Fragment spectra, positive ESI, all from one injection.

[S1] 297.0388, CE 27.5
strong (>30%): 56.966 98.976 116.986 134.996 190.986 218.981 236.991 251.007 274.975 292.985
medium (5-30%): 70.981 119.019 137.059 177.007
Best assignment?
Not annotated.

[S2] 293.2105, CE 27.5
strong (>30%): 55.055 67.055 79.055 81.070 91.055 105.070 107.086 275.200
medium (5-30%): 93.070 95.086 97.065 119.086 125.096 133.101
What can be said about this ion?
A weak lead: FA 18:4;O, C18H28O3, [M+H]+.
Peak formulas, by exact mass: m/z 55.055 C4H7+ | m/z 67.055 C5H7+ | m/z 79.055 C6H7+ | m/z 81.070 C6H9+ | m/z 91.055 C7H7+ | m/z 93.070 C7H9+ | m/z 95.086 C7H11+ | m/z 97.065 C6H9O+ | m/z 105.070 C8H9+ | m/z 107.086 C8H11+ | m/z 119.086 C9H11+ | m/z 125.096 C8H13O+ | m/z 133.101 C10H13+ | m/z 275.200 C18H27O2+ (loss of H2O)

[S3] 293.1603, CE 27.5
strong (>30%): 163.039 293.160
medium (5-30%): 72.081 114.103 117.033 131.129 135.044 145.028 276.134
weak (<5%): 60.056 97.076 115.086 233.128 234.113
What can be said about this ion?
[M+H]+ of C14H20N4O3; best candidate, uncertain: Caffeoylagmatine, NC(N)=NCCCCNC(=O)C=Cc1ccc(O)c(O)c1. Class: Cinnamic acids and derivatives.
Peak formulas, by exact mass: m/z 72.081 C4H10N+ | m/z 114.103 C5H12N3+ | m/z 117.033 C8H5O+ | m/z 131.129 C5H15N4+ | m/z 135.044 C8H7O2+ | m/z 145.028 C9H5O2+ | m/z 163.039 C9H7O3+ | m/z 233.128 C13H17N2O2+ (loss of CH4N2O) | m/z 234.113 C13H16NO3+ (loss of CH5N3) | m/z 276.134 C14H18N3O3+ (loss of NH3) | m/z 293.160 C14H21N4O3+ precursor
Structure candidates for C14H20N4O3 [M+H]+, most likely first: 54% Caffeoylagmatine, NC(N)=NCCCCNC(=O)C=Cc1ccc(O)c(O)c1 | 4% NCCCCN=C(N)NC(=O)C=Cc1ccc(O)c(O)c1 | 42% something else

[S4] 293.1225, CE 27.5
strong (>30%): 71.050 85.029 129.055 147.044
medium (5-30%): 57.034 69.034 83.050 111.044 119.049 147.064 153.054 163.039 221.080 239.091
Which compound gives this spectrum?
Neutral losses: 3 H2O to 239.091, C6H10O4 to 147.064. Small ions: 129.055 C6H9O3+, 111.044 C6H7O2+, 85.029 C4H5O2+, 83.050 C5H7O+.

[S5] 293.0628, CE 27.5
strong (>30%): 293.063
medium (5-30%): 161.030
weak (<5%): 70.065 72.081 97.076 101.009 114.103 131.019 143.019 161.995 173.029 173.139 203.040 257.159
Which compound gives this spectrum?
Small ions: 114.103 C5H12N3+, 97.076 C5H9N2+, 72.081 C4H10N+, 70.065 C4H8N+.

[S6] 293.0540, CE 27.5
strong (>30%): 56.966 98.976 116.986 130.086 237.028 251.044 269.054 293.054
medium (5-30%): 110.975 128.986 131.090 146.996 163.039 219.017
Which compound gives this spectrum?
Probably not a sample metabolite as such: calcium adduct ion, CaC9H17O8+.

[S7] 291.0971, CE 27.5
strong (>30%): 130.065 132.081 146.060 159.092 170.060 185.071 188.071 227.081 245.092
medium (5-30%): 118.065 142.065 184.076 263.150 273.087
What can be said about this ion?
[M+H]+ of C14H14N2O5; best candidate, uncertain: Malonyltryptophan, O=C(O)CC(=O)NC(Cc1c[nH]c2ccccc12)C(=O)O. Class: Carboxylic acids and derivatives.
Peak formulas, by exact mass: m/z 118.065 C8H8N+ | m/z 130.065 C9H8N+ | m/z 132.081 C9H10N+ | m/z 142.065 C10H8N+ | m/z 146.060 C9H8NO+ | m/z 159.092 C10H11N2+ | m/z 170.060 C11H8NO+ | m/z 184.076 C12H10NO+ | m/z 185.071 C11H9N2O+ | m/z 188.071 C11H10NO2+ | m/z 227.081 C13H11N2O2+ (loss of CH2O2 + H2O) | m/z 245.092 C13H13N2O3+ (loss of CH2O2) | m/z 273.087 C14H13N2O4+ (loss of H2O)
Structure candidates for C14H14N2O5 [M+H]+, most likely first: 67% Malonyltryptophan, O=C(O)CC(=O)NC(Cc1c[nH]c2ccccc12)C(=O)O | 33% something else

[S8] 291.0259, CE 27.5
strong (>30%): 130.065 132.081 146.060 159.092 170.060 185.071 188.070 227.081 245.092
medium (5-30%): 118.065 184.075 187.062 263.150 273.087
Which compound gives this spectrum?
Small ions: 146.060 C9H8NO+, 130.065 C9H8N+.

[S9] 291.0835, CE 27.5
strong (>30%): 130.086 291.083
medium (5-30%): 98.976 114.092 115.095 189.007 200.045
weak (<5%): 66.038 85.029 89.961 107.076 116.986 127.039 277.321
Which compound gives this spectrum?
Small ions: 130.086 C6H12NO2+, 127.039 C6H7O3+, 85.029 C4H5O2+.

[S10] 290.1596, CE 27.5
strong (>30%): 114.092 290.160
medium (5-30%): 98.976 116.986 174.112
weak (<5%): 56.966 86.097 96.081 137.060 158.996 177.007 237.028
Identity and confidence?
Likely formula C13H23NO6 ([M+H]+, ion C13H24NO6+).
Peak formulas, by exact mass: m/z 114.092 C6H12NO+ | m/z 174.112 C8H16NO3+ | m/z 290.160 C13H24NO6+ precursor
Structure candidates for C13H23NO6 [M+H]+, most likely first: 4% 2,3-diacetyloxypropyl 4-(dimethylamino)butanoate, CC(=O)OCC(COC(=O)CCCN(C)C)OC(C)=O | 3% CCCC1OC1C(=O)OCCCCC(N)C(O)C(=O)O | 3% COC1OC(CN2CCCCCC2=O)C(O)C(O)C1O | 90% something else

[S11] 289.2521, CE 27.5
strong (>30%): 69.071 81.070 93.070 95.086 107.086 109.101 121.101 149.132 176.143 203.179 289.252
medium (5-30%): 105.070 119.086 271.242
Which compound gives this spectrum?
The ion is C20H33O+.
Peak formulas, by exact mass: m/z 69.071 C5H9+ | m/z 81.070 C6H9+ | m/z 93.070 C7H9+ | m/z 95.086 C7H11+ | m/z 105.070 C8H9+ | m/z 107.086 C8H11+ | m/z 109.101 C8H13+ | m/z 119.086 C9H11+ | m/z 121.101 C9H13+ | m/z 149.132 C11H17+ | m/z 203.179 C15H23+ (loss of C5H10O) | m/z 271.242 C20H31+ (loss of H2O) | m/z 289.252 C20H33O+ precursor

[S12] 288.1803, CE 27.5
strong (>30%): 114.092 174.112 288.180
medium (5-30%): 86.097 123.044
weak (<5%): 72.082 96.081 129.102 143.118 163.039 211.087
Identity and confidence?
Likely formula C14H25NO5 ([M+H]+, ion C14H26NO5+). Class: Carboxylic acids and derivatives.
Peak formulas, by exact mass: m/z 86.097 C5H12N+ | m/z 114.092 C6H12NO+ | m/z 123.044 C7H7O2+ | m/z 174.112 C8H16NO3+ | m/z 288.180 C14H26NO5+ precursor

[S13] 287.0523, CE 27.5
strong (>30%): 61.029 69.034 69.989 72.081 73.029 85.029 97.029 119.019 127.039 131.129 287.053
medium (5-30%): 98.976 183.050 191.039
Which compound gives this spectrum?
Small ions: 127.039 C6H7O3+, 97.029 C5H5O2+, 85.029 C4H5O2+.

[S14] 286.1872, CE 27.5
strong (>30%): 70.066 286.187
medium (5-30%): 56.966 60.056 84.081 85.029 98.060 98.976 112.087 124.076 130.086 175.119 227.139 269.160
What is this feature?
Likely formula C12H23N5O3 ([M+H]+, ion C12H24N5O3+). Class: Carboxylic acids and derivatives.
Peak formulas, by exact mass: m/z 70.066 C4H8N+ | m/z 84.081 C5H10N+ | m/z 85.029 C4H5O2+ | m/z 98.060 C5H8NO+ | m/z 112.087 C5H10N3+ | m/z 124.076 C7H10NO+ | m/z 130.086 C6H12NO2+ | m/z 175.119 C6H15N4O2+ | m/z 227.139 C11H19N2O3+ (loss of CH5N3) | m/z 269.160 C12H21N4O3+ (loss of NH3) | m/z 286.187 C12H24N5O3+ precursor

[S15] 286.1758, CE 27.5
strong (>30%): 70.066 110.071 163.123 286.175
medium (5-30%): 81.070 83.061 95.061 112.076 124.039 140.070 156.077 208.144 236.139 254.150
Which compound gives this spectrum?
Likely formula C13H23N3O4 ([M+H]+, ion C13H24N3O4+). Class: Carboxylic acids and derivatives.
Peak formulas, by exact mass: m/z 70.066 C4H8N+ | m/z 81.070 C6H9+ | m/z 83.061 C4H7N2+ | m/z 95.061 C5H7N2+ | m/z 110.071 C5H8N3+ | m/z 124.039 C6H6NO2+ | m/z 140.070 C7H10NO2+ | m/z 156.077 C6H10N3O2+ | m/z 163.123 C10H15N2+ | m/z 208.144 C11H18N3O+ (loss of C2H6O3) | m/z 236.139 C12H18N3O2+ (loss of CH6O2) | m/z 254.150 C12H20N3O3+ (loss of CH4O) | m/z 286.175 C13H24N3O4+ precursor

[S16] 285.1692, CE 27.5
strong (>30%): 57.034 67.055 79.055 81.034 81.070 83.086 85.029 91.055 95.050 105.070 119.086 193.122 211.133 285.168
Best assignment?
Likely formula C15H24O5 ([M+H]+, ion C15H25O5+). Class: Fatty Acyls.
Peak formulas, by exact mass: m/z 57.034 C3H5O+ | m/z 67.055 C5H7+ | m/z 79.055 C6H7+ | m/z 81.034 C5H5O+ | m/z 81.070 C6H9+ | m/z 83.086 C6H11+ | m/z 85.029 C4H5O2+ | m/z 91.055 C7H7+ | m/z 95.050 C6H7O+ | m/z 105.070 C8H9+ | m/z 119.086 C9H11+ | m/z 193.122 C12H17O2+ (loss of C3H8O3) | m/z 211.133 C12H19O3+ (loss of C3H6O2) | m/z 285.168 C15H25O5+ precursor
Structure candidates for C15H24O5 [M+H]+, most likely first: 11% O=C(CCCCCCCc1ccco1)OCC(O)CO (in silico) | 10% CCC=CCC1C(=O)CCC1CC(=O)OCC(O)CO | 79% something else

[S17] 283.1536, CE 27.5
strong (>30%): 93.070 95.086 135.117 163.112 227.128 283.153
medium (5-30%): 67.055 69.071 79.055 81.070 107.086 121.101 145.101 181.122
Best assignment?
Likely formula C15H22O5 ([M+H]+, ion C15H23O5+).
Peak formulas, by exact mass: m/z 67.055 C5H7+ | m/z 69.071 C5H9+ | m/z 79.055 C6H7+ | m/z 81.070 C6H9+ | m/z 93.070 C7H9+ | m/z 95.086 C7H11+ | m/z 107.086 C8H11+ | m/z 121.101 C9H13+ | m/z 135.117 C10H15+ | m/z 145.101 C11H13+ | m/z 163.112 C11H15O+ | m/z 181.122 C11H17O2+ | m/z 227.128 C12H19O4+ (loss of C3H4O) | m/z 283.153 C15H23O5+ precursor

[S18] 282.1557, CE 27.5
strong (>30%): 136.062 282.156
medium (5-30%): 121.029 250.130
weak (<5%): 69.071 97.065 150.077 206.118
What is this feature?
Likely formula C12H19N5O3 ([M+H]+, ion C12H20N5O3+).
Peak formulas, by exact mass: m/z 121.029 C7H5O2+ | m/z 136.062 C5H6N5+ | m/z 250.130 C11H16N5O2+ (loss of CH4O) | m/z 282.156 C12H20N5O3+ precursor

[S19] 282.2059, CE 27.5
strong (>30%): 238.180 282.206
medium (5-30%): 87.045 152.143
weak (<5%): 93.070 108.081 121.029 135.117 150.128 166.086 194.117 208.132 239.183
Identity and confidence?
Tentative composition C16H28NO3+.
Peak formulas, by exact mass: m/z 87.045 C4H7O2+ | m/z 152.143 C10H18N+ | m/z 238.180 C14H24NO2+ (loss of C2H4O) | m/z 282.206 C16H28NO3+ precursor

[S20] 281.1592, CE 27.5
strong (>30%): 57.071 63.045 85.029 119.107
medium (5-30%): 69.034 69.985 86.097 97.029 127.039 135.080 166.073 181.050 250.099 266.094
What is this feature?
Neutral losses: C6H10O5 to 119.107. Small ions: 119.107 C6H15O2+, 97.029 C5H5O2+, 86.097 C5H12N+, 85.029 C4H5O2+.

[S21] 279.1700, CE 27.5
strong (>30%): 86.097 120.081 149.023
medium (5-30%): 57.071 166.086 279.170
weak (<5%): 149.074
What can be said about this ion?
[M+H]+ of C15H22N2O3; a weak lead is H-Leu-Phe-OH, CC(C)CC(N)C(=O)NC(Cc1ccccc1)C(=O)O or something close to it. Class: Carboxylic acids and derivatives.
Peak formulas, by exact mass: m/z 57.071 C4H9+ | m/z 86.097 C5H12N+ | m/z 120.081 C8H10N+ | m/z 149.023 C8H5O3+ | m/z 166.086 C9H12NO2+ | m/z 279.170 C15H23N2O3+ precursor
Structure candidates for C15H22N2O3 [M+H]+, most likely first: 51% H-Leu-Phe-OH, CC(C)CC(N)C(=O)NC(Cc1ccccc1)C(=O)O | 6% H-Ile-Phe, CCC(C)C(N)C(=O)NC(Cc1ccccc1)C(=O)O | 43% something else

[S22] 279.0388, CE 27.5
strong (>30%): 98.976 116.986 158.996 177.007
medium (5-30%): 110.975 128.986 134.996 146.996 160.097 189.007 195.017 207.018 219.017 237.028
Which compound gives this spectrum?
Probably not a sample metabolite as such: calcium adduct ion, CaC8H15O8+.

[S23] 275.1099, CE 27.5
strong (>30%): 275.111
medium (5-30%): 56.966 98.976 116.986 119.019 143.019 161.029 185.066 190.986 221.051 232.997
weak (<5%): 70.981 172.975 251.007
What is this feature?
Unassigned.

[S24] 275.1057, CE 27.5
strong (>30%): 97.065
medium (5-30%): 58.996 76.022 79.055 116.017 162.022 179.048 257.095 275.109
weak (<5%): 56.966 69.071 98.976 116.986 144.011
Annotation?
Likely formula C11H18N2O4S ([M+H]+, ion C11H19N2O4S+). Class: Carboxylic acids and derivatives.
Peak formulas, by exact mass: m/z 58.996 C2H3S+ | m/z 69.071 C5H9+ | m/z 76.022 C2H6NS+ | m/z 79.055 C6H7+ | m/z 97.065 C6H9O+ | m/z 98.976 H3O4S+ | m/z 116.017 C4H6NOS+ | m/z 144.011 C5H6NO2S+ | m/z 162.022 C5H8NO3S+ | m/z 179.048 C5H11N2O3S+ (loss of C6H8O) | m/z 275.109 C11H19N2O4S+ precursor
Structure candidates for C11H18N2O4S [M+H]+, most likely first: 17% CCCC=CC(=O)NC(CS)C(=O)NCC(=O)O (in silico) | 83% something else

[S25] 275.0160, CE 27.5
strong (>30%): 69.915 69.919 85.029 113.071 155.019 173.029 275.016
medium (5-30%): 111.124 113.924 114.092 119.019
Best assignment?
Unassigned.

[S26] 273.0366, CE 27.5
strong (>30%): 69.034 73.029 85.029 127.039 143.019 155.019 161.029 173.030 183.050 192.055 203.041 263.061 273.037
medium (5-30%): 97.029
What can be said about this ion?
Small ions: 127.039 C6H7O3+, 97.029 C5H5O2+, 85.029 C4H5O2+.

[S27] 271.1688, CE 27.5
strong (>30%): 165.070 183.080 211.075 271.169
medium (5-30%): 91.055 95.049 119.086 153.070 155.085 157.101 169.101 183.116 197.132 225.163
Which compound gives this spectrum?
The ion is C18H23O2+.
Peak formulas, by exact mass: m/z 91.055 C7H7+ | m/z 95.049 C6H7O+ | m/z 119.086 C9H11+ | m/z 153.070 C12H9+ | m/z 155.085 C12H11+ | m/z 157.101 C12H13+ | m/z 169.101 C13H13+ | m/z 183.080 C13H11O+ (loss of C5H12O) | m/z 183.116 C14H15+ (loss of C4H8O2) | m/z 197.132 C15H17+ (loss of C3H6O2) | m/z 225.163 C17H21+ (loss of CH2O2) | m/z 271.169 C18H23O2+ precursor

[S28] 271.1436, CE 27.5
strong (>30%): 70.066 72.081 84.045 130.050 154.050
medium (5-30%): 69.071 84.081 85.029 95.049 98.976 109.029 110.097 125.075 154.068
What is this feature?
Small ions: 110.097 C7H12N+, 109.029 C6H5O2+, 95.049 C6H7O+, 85.029 C4H5O2+, 84.081 C5H10N+, 84.045 C4H6NO+.

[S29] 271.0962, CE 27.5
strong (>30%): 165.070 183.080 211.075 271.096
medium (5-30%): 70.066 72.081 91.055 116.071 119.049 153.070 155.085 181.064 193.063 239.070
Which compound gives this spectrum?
Neutral losses: CH4O to 239.070, C2H4O2 to 211.075. Small ions: 155.085 C12H11+, 116.071 C5H10NO2+, 91.055 C7H7+.

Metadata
Species named by the depositors: Ziziphus jujuba
Mass spectrometer: Q Exactive
Title: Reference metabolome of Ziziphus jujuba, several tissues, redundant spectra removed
